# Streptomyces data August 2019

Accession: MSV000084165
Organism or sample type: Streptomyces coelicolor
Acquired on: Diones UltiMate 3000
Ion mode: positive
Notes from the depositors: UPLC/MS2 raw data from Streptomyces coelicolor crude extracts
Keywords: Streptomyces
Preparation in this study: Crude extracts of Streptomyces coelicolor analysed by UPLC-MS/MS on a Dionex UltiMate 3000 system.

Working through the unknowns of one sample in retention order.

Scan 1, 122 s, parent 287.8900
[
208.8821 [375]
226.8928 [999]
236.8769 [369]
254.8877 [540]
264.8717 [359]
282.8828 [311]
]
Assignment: Reads as inorganic or metal-containing ion.

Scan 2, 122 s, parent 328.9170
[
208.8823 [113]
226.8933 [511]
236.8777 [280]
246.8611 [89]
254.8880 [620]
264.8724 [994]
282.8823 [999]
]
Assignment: Reads as inorganic or metal-containing ion.

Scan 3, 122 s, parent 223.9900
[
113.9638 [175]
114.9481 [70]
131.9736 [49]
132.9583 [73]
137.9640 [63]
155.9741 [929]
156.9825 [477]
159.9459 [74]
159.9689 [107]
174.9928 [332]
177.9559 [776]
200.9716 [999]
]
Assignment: Reads as inorganic or metal-containing ion.

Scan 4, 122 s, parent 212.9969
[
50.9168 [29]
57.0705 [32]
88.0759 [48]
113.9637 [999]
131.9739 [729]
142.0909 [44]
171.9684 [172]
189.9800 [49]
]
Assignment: Reads as inorganic or metal-containing ion.

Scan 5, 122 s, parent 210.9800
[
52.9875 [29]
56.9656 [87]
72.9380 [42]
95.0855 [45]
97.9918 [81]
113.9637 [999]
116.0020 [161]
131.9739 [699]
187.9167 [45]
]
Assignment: Reads as inorganic or metal-containing ion.

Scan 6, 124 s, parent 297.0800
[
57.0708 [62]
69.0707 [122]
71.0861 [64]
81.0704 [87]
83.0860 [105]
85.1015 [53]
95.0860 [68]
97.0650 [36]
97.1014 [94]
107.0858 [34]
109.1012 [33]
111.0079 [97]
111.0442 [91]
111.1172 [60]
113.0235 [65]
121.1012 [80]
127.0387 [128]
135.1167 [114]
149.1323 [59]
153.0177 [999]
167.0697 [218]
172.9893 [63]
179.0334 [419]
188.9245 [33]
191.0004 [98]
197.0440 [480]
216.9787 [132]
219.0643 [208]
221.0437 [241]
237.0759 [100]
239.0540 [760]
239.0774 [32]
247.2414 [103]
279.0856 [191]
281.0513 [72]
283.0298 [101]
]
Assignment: By mass alone: 135.1167 C10H15+, 121.1012 C9H13+, 113.0235 C5H5O3+, 111.1172 C8H15+, 111.0442 C6H7O2+, 111.0079 C5H3O3+, 97.1014 C7H13+, 95.0860 C7H11+, 85.1015 C6H13+, 83.0860 C6H11+, 81.0704 C6H9+, 71.0861 C5H11+, 69.0707 C5H9+. Formula: undetermined. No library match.

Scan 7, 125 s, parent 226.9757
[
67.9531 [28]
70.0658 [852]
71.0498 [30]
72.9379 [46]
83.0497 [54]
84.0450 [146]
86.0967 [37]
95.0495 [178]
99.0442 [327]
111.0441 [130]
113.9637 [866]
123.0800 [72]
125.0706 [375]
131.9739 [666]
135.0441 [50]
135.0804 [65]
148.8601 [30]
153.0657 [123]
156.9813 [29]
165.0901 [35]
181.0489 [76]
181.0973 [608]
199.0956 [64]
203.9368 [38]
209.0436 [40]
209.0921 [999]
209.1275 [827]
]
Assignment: Reads as inorganic or metal-containing ion. This scan alone may not settle the call.

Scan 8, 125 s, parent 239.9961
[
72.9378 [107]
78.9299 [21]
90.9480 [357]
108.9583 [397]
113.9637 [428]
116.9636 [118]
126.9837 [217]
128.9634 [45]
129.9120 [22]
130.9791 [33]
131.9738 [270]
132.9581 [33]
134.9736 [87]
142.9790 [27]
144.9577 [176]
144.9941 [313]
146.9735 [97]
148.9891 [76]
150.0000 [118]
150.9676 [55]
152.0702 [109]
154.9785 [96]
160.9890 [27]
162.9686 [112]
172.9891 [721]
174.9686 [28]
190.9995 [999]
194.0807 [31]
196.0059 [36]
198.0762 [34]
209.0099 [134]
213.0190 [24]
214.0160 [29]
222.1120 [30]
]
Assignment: Likely iron adduct ion: FeC8H10NO4+.
